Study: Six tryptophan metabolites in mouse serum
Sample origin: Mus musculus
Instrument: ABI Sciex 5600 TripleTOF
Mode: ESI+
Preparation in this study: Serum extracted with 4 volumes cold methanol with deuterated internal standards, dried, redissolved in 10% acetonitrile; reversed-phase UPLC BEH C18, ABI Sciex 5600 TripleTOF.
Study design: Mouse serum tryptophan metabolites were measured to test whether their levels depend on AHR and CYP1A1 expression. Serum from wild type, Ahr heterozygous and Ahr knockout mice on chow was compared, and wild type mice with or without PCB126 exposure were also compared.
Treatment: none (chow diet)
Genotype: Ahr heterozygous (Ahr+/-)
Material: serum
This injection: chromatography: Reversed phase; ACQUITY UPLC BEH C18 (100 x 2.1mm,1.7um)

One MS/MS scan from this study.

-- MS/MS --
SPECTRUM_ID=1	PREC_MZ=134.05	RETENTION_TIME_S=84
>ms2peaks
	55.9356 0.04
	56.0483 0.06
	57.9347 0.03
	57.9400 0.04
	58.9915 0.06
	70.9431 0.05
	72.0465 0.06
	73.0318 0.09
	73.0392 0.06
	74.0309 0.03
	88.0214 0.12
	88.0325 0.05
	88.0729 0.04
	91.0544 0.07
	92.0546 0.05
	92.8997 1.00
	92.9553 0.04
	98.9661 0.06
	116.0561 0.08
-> Likely inorganic or metal-containing ion. A better scan would help confirm this. (p = 0.78)
